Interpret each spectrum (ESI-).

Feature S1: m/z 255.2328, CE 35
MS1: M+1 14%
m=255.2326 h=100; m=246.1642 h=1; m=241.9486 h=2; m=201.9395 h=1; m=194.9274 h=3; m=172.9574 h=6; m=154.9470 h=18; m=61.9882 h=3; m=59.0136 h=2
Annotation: Ion formula C16H31O2-; adduct and structure open. Elutes at 300 s.

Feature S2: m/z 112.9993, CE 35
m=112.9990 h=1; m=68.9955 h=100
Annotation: Ion formula probably C3HN2O3-. A better scan would help confirm this. Some main peaks are unassigned, so the spectrum may be mixed. The spectrum may be mixed. Elutes at 301 s.

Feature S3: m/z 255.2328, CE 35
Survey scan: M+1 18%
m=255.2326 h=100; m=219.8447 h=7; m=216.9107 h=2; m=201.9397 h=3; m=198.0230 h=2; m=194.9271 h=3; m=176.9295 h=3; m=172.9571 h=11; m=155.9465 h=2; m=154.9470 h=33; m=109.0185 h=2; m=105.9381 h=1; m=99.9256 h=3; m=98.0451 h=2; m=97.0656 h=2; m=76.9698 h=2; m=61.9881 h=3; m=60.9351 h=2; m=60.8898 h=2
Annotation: Ion formula C16H31O2-; adduct and structure open. Elutes at 305 s.

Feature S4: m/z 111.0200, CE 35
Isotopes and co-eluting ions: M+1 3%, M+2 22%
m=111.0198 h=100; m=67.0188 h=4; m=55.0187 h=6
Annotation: Likely formula C4H4N2O2 ([M-H]-, ion C4H3N2O2-). A better scan would help confirm this. Elutes at 306 s.
Annotated peaks: 111.0198 = C4H3N2O2- (precursor); 55.0187 = C3H3O- (CN2O lost)

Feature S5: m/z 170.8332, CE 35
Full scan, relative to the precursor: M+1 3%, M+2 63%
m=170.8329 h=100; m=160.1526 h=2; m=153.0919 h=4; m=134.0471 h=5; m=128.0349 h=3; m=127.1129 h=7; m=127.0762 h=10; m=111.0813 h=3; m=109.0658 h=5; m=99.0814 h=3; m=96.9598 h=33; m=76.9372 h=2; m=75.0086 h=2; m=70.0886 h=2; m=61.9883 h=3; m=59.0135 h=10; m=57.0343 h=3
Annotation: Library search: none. Formula: undetermined. Elutes at 303 s.

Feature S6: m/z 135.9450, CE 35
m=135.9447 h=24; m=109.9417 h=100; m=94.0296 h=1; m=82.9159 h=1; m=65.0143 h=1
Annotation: Reads as inorganic or metal-containing ion. A better scan would help confirm this. Elutes at 303 s.

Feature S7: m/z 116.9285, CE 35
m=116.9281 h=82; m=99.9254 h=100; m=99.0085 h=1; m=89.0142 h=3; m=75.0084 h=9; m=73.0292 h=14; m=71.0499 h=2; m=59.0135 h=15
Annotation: Reads as inorganic or metal-containing ion. A better scan would help confirm this. Elutes at 302 s.

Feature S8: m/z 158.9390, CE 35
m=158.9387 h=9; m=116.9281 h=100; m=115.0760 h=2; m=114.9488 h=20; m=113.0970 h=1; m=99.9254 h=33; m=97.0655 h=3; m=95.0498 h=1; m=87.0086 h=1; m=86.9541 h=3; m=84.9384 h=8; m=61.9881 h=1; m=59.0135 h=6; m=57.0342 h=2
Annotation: Reads as inorganic or metal-containing ion. Elutes at 303 s.

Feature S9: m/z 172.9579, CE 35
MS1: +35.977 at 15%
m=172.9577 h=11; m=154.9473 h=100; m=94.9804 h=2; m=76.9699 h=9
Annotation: Reads as inorganic or metal-containing ion. Elutes at 302 s.

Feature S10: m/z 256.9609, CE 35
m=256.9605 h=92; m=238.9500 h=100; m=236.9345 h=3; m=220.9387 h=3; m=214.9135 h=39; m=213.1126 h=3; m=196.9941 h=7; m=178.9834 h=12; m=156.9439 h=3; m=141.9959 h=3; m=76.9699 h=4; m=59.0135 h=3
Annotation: Reads as inorganic or metal-containing ion. Elutes at 300 s.

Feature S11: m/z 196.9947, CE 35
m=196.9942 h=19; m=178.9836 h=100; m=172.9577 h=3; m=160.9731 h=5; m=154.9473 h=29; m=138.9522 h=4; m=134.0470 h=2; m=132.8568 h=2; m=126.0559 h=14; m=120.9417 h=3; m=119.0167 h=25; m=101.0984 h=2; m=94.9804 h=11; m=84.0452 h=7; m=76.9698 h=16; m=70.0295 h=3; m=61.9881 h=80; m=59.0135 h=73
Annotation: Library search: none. Formula: undetermined. Losses from the precursor: H2O to 178.9836, C3H6 to 154.9473. Small ions: 59.0135 C2H3O2-. Elutes at 299 s.

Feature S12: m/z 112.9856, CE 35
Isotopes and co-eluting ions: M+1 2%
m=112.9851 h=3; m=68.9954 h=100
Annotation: [M-H]- of C2HF3O2; best candidate, uncertain: Trifluoroacetic acid, O=C(O)C(F)(F)F. A better scan would help confirm this. Elutes at 305 s.
Possible structures for C2HF3O2 [M-H]- (probability): Trifluoroacetic acid, O=C(O)C(F)(F)F (0.54); 2,2-difluoro-2-hydroxyacetyl fluoride, O=C(F)C(O)(F)F (0.10); difluoromethyl carbonofluoridate, O=C(F)OC(F)F (0.04); none of these (0.32)
Annotated peaks: 112.9851 = C2F3O2- (precursor); 68.9954 = CF3- (CO2 lost)

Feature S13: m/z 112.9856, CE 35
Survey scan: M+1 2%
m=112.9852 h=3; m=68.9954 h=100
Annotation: [M-H]- of C2HF3O2; best candidate, uncertain: Trifluoroacetic acid, O=C(O)C(F)(F)F. A better scan would help confirm this. Elutes at 300 s.
Possible structures for C2HF3O2 [M-H]- (probability): Trifluoroacetic acid, O=C(O)C(F)(F)F (0.54); 2,2-difluoro-2-hydroxyacetyl fluoride, O=C(F)C(O)(F)F (0.10); difluoromethyl carbonofluoridate, O=C(F)OC(F)F (0.04); none of these (0.32)
Annotated peaks: 112.9852 = C2F3O2- (precursor); 68.9954 = CF3- (CO2 lost)

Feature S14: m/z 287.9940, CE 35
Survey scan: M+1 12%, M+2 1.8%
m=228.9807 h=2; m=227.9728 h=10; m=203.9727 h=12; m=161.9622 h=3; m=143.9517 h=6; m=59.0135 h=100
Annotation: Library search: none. Formula candidates: C8H6N3O7S- 0.12; C8H8N3O5P2- 0.11. Small ions: 59.0135 C2H3O2-. Elutes at 300 s.

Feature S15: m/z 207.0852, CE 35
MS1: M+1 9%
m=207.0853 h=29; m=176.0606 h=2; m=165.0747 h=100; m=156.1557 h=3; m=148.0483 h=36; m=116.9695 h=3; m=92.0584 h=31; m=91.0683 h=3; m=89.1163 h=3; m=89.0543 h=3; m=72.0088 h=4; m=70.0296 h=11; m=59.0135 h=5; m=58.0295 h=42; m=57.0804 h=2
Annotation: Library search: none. Formula: undetermined. Losses from the precursor: C2H2O to 165.0747. Small ions: 70.0296 C3H4NO-, 59.0135 C2H3O2-, 58.0295 C2H4NO-. Elutes at 301 s.

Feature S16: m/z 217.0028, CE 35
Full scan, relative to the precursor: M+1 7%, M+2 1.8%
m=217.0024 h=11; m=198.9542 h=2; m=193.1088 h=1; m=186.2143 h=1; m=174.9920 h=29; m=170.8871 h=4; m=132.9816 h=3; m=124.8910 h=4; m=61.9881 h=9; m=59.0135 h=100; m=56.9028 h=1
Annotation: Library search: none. Formula: undetermined. Losses from the precursor: C2H2O to 174.9920. Small ions: 59.0135 C2H3O2-. Elutes at 301 s.

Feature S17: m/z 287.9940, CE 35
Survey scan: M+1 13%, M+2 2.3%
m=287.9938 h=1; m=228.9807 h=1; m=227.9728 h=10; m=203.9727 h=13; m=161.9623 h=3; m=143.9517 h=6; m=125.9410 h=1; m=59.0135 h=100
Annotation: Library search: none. Formula candidates: C8H6N3O7S- 0.10; C8H8N3O5P2- 0.09. Small ions: 59.0135 C2H3O2-. Elutes at 306 s.

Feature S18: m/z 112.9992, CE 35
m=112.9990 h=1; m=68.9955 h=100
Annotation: Ion formula probably C3HN2O3-. A better scan would help confirm this. Some main peaks are unassigned, so the spectrum may be mixed. The spectrum may be mixed. Elutes at 306 s.

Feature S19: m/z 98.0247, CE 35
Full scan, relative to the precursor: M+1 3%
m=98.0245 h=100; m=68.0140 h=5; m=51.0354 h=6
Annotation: Ion formula C4H4NO2-; adduct and structure open. A better scan would help confirm this. Elutes at 304 s.

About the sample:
Source: Homo sapiens
MS platform: Thermo Orbitrap Fusion Lumos Tribrid
Clinical group: leukemia
Material: pre-infusion CD19 CAR-T cells
Method: HILIC negative mode
Run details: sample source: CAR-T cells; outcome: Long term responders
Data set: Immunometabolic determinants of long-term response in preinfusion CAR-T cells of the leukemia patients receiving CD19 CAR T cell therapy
